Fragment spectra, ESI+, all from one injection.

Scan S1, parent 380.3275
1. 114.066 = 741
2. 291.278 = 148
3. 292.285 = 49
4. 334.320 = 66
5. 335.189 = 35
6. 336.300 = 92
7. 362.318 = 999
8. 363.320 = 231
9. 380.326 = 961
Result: Ion C22H42N3O2+, likely [M+H]+ of C22H41N3O2; structure open. RT 461 s.

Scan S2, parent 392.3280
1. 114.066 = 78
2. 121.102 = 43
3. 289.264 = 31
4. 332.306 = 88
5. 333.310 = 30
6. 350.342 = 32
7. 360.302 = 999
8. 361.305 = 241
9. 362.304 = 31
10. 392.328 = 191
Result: Mass differences fit CH4O to 360.302. Fragments with one fitting formula: 114.066 C4H8N3O+. Formula candidates: C23H42N3O2+ (score 0.30, explains 57%). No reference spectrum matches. RT 463 s.

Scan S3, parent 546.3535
1. 86.097 = 65 C5H12N+
2. 104.108 = 196 C5H14NO+
3. 146.981 = 258
4. 184.075 = 239 C12H10NO+
5. 247.208 = 64
6. 341.304 = 171
7. 342.308 = 51
8. 487.280 = 999 C23H45NaO7P+
9. 488.282 = 334
10. 489.283 = 101
11. 493.994 = 42
12. 546.350 = 117 C26H54NNaO7P+ (precursor)
Result: A weak lead: LPC 18:0, C26H54NO7P, [M+Na]+. (p = 0.54). RT 465 s.

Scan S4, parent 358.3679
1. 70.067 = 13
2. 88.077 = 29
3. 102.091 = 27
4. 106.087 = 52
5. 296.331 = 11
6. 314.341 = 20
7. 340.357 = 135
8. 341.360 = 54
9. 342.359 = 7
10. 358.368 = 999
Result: Ion formula C22H48NO2+; adduct and structure open. RT 472 s.

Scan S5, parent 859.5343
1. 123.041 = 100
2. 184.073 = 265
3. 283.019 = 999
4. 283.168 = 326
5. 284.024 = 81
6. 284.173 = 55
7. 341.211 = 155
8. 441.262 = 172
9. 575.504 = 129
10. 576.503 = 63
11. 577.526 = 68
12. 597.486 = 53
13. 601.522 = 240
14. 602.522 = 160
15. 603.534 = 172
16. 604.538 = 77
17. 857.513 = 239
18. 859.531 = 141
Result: Tentative composition C50H76NaO10+. RT 474 s.

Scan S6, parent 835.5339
1. 95.086 = 41 C7H11+
2. 123.118 = 33
3. 146.983 = 65
4. 184.074 = 170 C9H12O4+•
5. 239.236 = 61
6. 263.234 = 58
7. 265.248 = 67
8. 313.274 = 63 C19H37O3+
9. 575.503 = 999 C37H67O4+
10. 576.506 = 482
11. 577.518 = 501
12. 578.524 = 135
13. 579.530 = 40
14. 721.471 = 39
15. 780.559 = 76
16. 832.467 = 34
Result: A weak lead: PI 34:2, C43H79O13P, [M+H]+. (p = 0.63). RT 476 s.

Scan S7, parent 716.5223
1. 184.074 = 185 C5H15NO4P+
2. 282.280 = 79 C18H36NO+
3. 306.279 = 999 C20H36NO+
4. 307.282 = 198
5. 308.295 = 38
6. 313.275 = 148 C19H37O3+
7. 314.283 = 39
8. 577.522 = 83
Result: Tentatively LNAPE 16:0/N-18:2, CCCCCC=CCC=CCCCCCCCC(=O)NCCOP(=O)(O)OCC(O)COC(=O)CCCCCCCCCCCCCCC or a related isomer (C39H74NO8P, [M+H]+). (p = 0.69). RT 477 s.
Candidates for C39H74NO8P [M+H]+, with the chance of each: LNAPE 16:0/N-18:2, CCCCCC=CCC=CCCCCCCCC(=O)NCCOP(=O)(O)OCC(O)COC(=O)CCCCCCCCCCCCCCC 0.69 | CCCCCC=CCC=CCCCCCCCC(=O)NCCOP(=O)(O)OCC(COCCCCCCCCCCCCCC)OC(C)=O 0.08 | CCCCCC=CCC=CCCCCCCCC(=O)NCCOP(=O)(O)OCC(COCCCCCCCCCCC(C)C)OC(=O)CC 0.04 | none of these 0.19

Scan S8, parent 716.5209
1. 184.073 = 154 C9H12O4+•
2. 282.282 = 78
3. 306.280 = 999 C20H36NO+
4. 307.281 = 250
5. 313.275 = 211 C19H37O3+
6. 314.277 = 51
7. 577.520 = 74 C37H69O4+
Result: Tentatively LNAPE 16:0/N-18:2, CCCCCC=CCC=CCCCCCCCC(=O)NCCOP(=O)(O)OCC(O)COC(=O)CCCCCCCCCCCCCCC or a related isomer (C39H74NO8P, [M+H]+). Likely class: Glycerophospholipids. (p = 0.69). RT 479 s.
Candidates for C39H74NO8P [M+H]+, with the chance of each: LNAPE 16:0/N-18:2, CCCCCC=CCC=CCCCCCCCC(=O)NCCOP(=O)(O)OCC(O)COC(=O)CCCCCCCCCCCCCCC 0.69 | CCCCCC=CCC=CCCCCCCCC(=O)NCCOP(=O)(O)OCC(COCCCCCCCCCCCCCC)OC(C)=O 0.08 | CCCCCC=CCC=CCCCCCCCC(=O)NCCOP(=O)(O)OCC(COCCCCCCCCCCC(C)C)OC(=O)CC 0.04 | none of these 0.19

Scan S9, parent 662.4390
1. 124.999 = 62 C2H6O4P+
2. 184.073 = 999 C5H15NO4P+
3. 185.074 = 45
4. 186.078 = 32
5. 319.195 = 43
6. 337.204 = 58
Result: Probably PS O-28:2, C34H64NO9P, as [M+H]+. (p = 0.73). RT 483 s.

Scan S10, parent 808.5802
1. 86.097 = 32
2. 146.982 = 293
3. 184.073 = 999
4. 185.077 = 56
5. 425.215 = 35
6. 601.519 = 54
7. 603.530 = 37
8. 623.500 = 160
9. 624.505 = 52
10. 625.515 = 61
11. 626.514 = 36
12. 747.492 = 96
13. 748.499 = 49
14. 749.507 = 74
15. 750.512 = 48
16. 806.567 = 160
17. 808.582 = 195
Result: A weak lead: PC 38:6, C46H80NO8P, [M+H]+. The selected precursor is its M+2 isotope peak. (p = 0.52). RT 487 s.

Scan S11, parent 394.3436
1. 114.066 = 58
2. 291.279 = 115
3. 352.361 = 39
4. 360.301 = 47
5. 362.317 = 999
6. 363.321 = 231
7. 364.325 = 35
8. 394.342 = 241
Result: Mass differences fit CH4O to 362.317. Fragments with one fitting formula: 114.066 C4H8N3O+. Formula candidates: C23H44N3O2+ (score 0.22, explains 51%). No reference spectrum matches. RT 487 s.

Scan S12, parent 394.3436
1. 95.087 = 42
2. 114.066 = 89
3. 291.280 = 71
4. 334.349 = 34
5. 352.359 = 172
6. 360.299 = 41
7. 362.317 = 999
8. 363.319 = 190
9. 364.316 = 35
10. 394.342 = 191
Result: Mass differences fit CH4O to 362.317. Fragments with one fitting formula: 114.066 C4H8N3O+. Formula candidates: C23H44N3O2+ (score 0.21, explains 43%). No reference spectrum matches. RT 489 s.

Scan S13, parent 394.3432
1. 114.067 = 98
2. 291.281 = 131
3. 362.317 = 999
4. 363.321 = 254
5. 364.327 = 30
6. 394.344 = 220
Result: Mass differences fit CH4O to 362.317. Fragments with one fitting formula: 114.067 C4H8N3O+. Formula candidates: C23H44N3O2+ (score 0.33, explains 49%). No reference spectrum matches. RT 495 s.

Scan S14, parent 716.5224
1. 184.072 = 54
2. 282.280 = 82 C18H36NO+
3. 306.280 = 999 C20H36NO+
4. 307.282 = 220
5. 313.274 = 206 C19H37O3+
6. 314.278 = 33
7. 577.519 = 46 C37H69O4+
8. 578.528 = 37
Result: Tentatively LNAPE 16:0/N-18:2, CCCCCC=CCC=CCCCCCCCC(=O)NCCOP(=O)(O)OCC(O)COC(=O)CCCCCCCCCCCCCCC or a related isomer (C39H74NO8P, [M+H]+). Likely class: Glycerophospholipids. (p = 0.69). RT 497 s.
Candidates for C39H74NO8P [M+H]+, with the chance of each: LNAPE 16:0/N-18:2, CCCCCC=CCC=CCCCCCCCC(=O)NCCOP(=O)(O)OCC(O)COC(=O)CCCCCCCCCCCCCCC 0.69 | CCCCCC=CCC=CCCCCCCCC(=O)NCCOP(=O)(O)OCC(COCCCCCCCCCCCCCC)OC(C)=O 0.08 | CCCCCC=CCC=CCCCCCCCC(=O)NCCOP(=O)(O)OCC(COCCCCCCCCCCC(C)C)OC(=O)CC 0.04 | none of these 0.19

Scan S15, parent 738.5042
1. 120.966 = 103
2. 184.073 = 213
3. 195.002 = 70
4. 306.281 = 412
5. 308.294 = 204
6. 309.301 = 62
7. 313.276 = 187 C22H35N+•
8. 314.281 = 70
9. 337.274 = 86 C21H37O3+
10. 339.289 = 103 C21H39O3+
11. 415.220 = 61
12. 426.237 = 284
13. 433.233 = 999 C19H39NaO7P+
14. 434.235 = 227
15. 457.229 = 93
16. 481.391 = 69
17. 603.536 = 58
18. 738.504 = 179 C39H74NNaO8P+ (precursor)
Result: [M+Na]+ of C39H74NO8P; probably LNAPE 16:0/N-18:2, CCCCCC=CCC=CCCCCCCCC(=O)NCCOP(=O)(O)OCC(O)COC(=O)CCCCCCCCCCCCCCC or a near isomer. (p = 0.77). RT 505 s.
Candidates for C39H74NO8P [M+Na]+, with the chance of each: LNAPE 16:0/N-18:2, CCCCCC=CCC=CCCCCCCCC(=O)NCCOP(=O)(O)OCC(O)COC(=O)CCCCCCCCCCCCCCC 0.77 | none of these 0.23

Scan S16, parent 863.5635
1. 146.982 = 114
2. 184.074 = 229 C9H12O4+•
3. 265.257 = 92
4. 283.018 = 203
5. 577.518 = 70
6. 578.525 = 64
7. 601.520 = 648 C39H69O4+
8. 602.520 = 183
9. 603.535 = 999 C39H71O4+
10. 604.539 = 444
11. 605.538 = 96
12. 747.492 = 120
13. 749.504 = 67
14. 806.566 = 188
15. 807.569 = 70
16. 808.580 = 128
17. 859.526 = 67
18. 860.529 = 67
Result: Ion C45H84O13P+, likely [M+H]+ of C45H83O13P; structure open. (p = 0.77). RT 506 s.

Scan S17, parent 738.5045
1. 120.965 = 68
2. 184.075 = 206
3. 306.280 = 405 C20H36NO+
4. 307.287 = 82
5. 308.295 = 188 C20H38NO+
6. 313.275 = 241 C19H37O3+
7. 314.280 = 50
8. 337.272 = 90 C19H38NaO3+
9. 339.285 = 94
10. 415.220 = 54
11. 426.238 = 114 C20H38NNaO5P+
12. 427.241 = 51
13. 433.232 = 999 C19H39NaO7P+
14. 434.234 = 218
15. 599.507 = 54
16. 603.525 = 50
17. 735.521 = 58
18. 738.503 = 153 C39H74NNaO8P+ (precursor)
Result: [M+Na]+ of C39H74NO8P; probably LNAPE 16:0/N-18:2, CCCCCC=CCC=CCCCCCCCC(=O)NCCOP(=O)(O)OCC(O)COC(=O)CCCCCCCCCCCCCCC or a near isomer. Likely class: Glycerophospholipids. (p = 0.78). RT 510 s.
Candidates for C39H74NO8P [M+Na]+, with the chance of each: LNAPE 16:0/N-18:2, CCCCCC=CCC=CCCCCCCCC(=O)NCCOP(=O)(O)OCC(O)COC(=O)CCCCCCCCCCCCCCC 0.78 | none of these 0.22

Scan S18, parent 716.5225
1. 282.280 = 66 C18H36NO+
2. 306.280 = 999 C20H36NO+
3. 307.282 = 229
4. 308.285 = 34
5. 313.274 = 121 C19H37O3+
Result: Tentatively LNAPE 16:0/N-18:2, CCCCCC=CCC=CCCCCCCCC(=O)NCCOP(=O)(O)OCC(O)COC(=O)CCCCCCCCCCCCCCC or a related isomer (C39H74NO8P, [M+H]+). Likely class: Glycerophospholipids. (p = 0.69). RT 511 s.
Candidates for C39H74NO8P [M+H]+, with the chance of each: LNAPE 16:0/N-18:2, CCCCCC=CCC=CCCCCCCCC(=O)NCCOP(=O)(O)OCC(O)COC(=O)CCCCCCCCCCCCCCC 0.69 | CCCCCC=CCC=CCCCCCCCC(=O)NCCOP(=O)(O)OCC(COCCCCCCCCCCCCCC)OC(C)=O 0.08 | CCCCCC=CCC=CCCCCCCCC(=O)NCCOP(=O)(O)OCC(COCCCCCCCCCCC(C)C)OC(=O)CC 0.04 | none of these 0.19

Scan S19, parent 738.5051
1. 120.966 = 77
2. 184.073 = 113
3. 195.003 = 44 C3H9NaO6P+
4. 306.279 = 283 C20H36NO+
5. 307.281 = 50
6. 308.294 = 224
7. 313.274 = 129 C19H37O3+
8. 314.279 = 41
9. 337.277 = 62
10. 339.290 = 53 C21H39O3+
11. 379.280 = 49
12. 415.226 = 35
13. 426.241 = 83 C22H37NO5P+
14. 433.233 = 999 C19H39NaO7P+
15. 434.237 = 222
16. 435.242 = 42
17. 457.234 = 72 C21H39NaO7P+
18. 738.506 = 140 C39H74NNaO8P+ (precursor)
Result: [M+Na]+ of C39H74NO8P; probably LNAPE 16:0/N-18:2, CCCCCC=CCC=CCCCCCCCC(=O)NCCOP(=O)(O)OCC(O)COC(=O)CCCCCCCCCCCCCCC or a near isomer. Likely class: Glycerophospholipids. (p = 0.78). RT 514 s.
Candidates for C39H74NO8P [M+Na]+, with the chance of each: LNAPE 16:0/N-18:2, CCCCCC=CCC=CCCCCCCCC(=O)NCCOP(=O)(O)OCC(O)COC(=O)CCCCCCCCCCCCCCC 0.78 | none of these 0.22

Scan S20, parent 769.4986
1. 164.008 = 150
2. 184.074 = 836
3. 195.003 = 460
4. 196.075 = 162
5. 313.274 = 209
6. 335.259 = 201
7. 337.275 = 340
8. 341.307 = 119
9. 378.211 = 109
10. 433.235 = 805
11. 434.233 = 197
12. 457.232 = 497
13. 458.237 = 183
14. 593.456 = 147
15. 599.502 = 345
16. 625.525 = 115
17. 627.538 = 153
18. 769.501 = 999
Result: No formula scored well. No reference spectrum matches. RT 514 s.

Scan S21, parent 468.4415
1. 102.092 = 79 C5H12NO+
2. 184.075 = 30
3. 311.295 = 565 C20H39O2+
4. 312.300 = 200
5. 328.322 = 191 C20H42NO2+
6. 329.329 = 38
7. 368.352 = 999 C23H46NO2+
8. 369.357 = 277
9. 370.359 = 32
10. 468.440 = 501 C29H58NO3+ (precursor)
Result: Tentatively CCCCCCCCCCCCCCCCCC(=O)OCCN1C(C)(C)CC(O)CC1(C)C or a related isomer (C29H57NO3, [M+H]+). Likely class: Fatty Acyls. (p = 0.63). RT 517 s.
Candidates for C29H57NO3 [M+H]+, with the chance of each: CCCCCCCCCCCCCCCCCC(=O)OCCN1C(C)(C)CC(O)CC1(C)C 0.63 | none of these 0.37

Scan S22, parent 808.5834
1. 86.097 = 44 C5H12N+
2. 146.982 = 352
3. 184.073 = 999 C5H15NO4P+
4. 185.077 = 51
5. 601.520 = 56 C39H69O4+
6. 603.534 = 66
7. 623.501 = 152 C34H72O7P+
8. 624.506 = 59
9. 625.514 = 103
10. 626.521 = 61
11. 747.492 = 124
12. 748.499 = 61
13. 749.508 = 142
14. 750.512 = 70
15. 806.568 = 158
16. 808.583 = 255 C46H83NO8P+ (precursor)
Result: Probably PC 38:5, C46H82NO8P, as [M+H]+. This scan alone may not settle the call. (p = 0.77). RT 518 s.

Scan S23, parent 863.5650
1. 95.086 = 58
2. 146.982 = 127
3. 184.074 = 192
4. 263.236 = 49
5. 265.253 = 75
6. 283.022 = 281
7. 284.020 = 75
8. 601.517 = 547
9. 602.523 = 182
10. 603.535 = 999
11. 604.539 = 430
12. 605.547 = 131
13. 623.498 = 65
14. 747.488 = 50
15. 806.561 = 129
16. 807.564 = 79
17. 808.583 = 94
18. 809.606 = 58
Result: Ion formula C45H84O13P+; adduct and structure open. This ion alone may not settle the call. RT 525 s.

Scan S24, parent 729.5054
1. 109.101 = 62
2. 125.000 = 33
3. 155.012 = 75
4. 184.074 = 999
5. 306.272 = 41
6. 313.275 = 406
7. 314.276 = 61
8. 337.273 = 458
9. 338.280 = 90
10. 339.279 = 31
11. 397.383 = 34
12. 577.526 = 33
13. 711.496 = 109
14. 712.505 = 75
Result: Mass differences fit H2O to 711.496. Fragments with one fitting formula: 109.101 C8H13+. No formula scored well. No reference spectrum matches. RT 525 s.

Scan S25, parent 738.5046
1. 120.966 = 42
2. 184.073 = 108
3. 195.002 = 36
4. 306.279 = 707 C20H36NO+
5. 307.282 = 127
6. 308.295 = 529 C20H38NO+
7. 309.297 = 74
8. 313.274 = 134 C19H37O3+
9. 337.275 = 61 C21H37O3+
10. 339.290 = 62 C21H39O3+
11. 415.219 = 79
12. 426.237 = 41
13. 433.233 = 999 C19H39NaO7P+
14. 434.235 = 182
15. 457.230 = 51
16. 599.503 = 36
17. 603.532 = 57 C37H72NaO4+
18. 738.506 = 136 C39H74NNaO8P+ (precursor)
Result: [M+Na]+ of C39H74NO8P; probably LNAPE 16:0/N-18:2, CCCCCC=CCC=CCCCCCCCC(=O)NCCOP(=O)(O)OCC(O)COC(=O)CCCCCCCCCCCCCCC or a near isomer. Likely class: Glycerophospholipids. (p = 0.79). RT 546 s.
Candidates for C39H74NO8P [M+Na]+, with the chance of each: LNAPE 16:0/N-18:2, CCCCCC=CCC=CCCCCCCCC(=O)NCCOP(=O)(O)OCC(O)COC(=O)CCCCCCCCCCCCCCC 0.79 | none of these 0.21

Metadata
Source given for the study: food metagenome
Mass spectrometer: maXis
Study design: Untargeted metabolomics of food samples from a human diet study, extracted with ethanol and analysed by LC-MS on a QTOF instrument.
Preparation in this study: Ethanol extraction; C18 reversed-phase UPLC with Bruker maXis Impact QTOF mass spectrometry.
Extract: ethanol
Method: C18 RP-UPLC, Bruker maXis Impact QTOF
Material: food
Data set: ONR - Human Diet - QTOF
Accession: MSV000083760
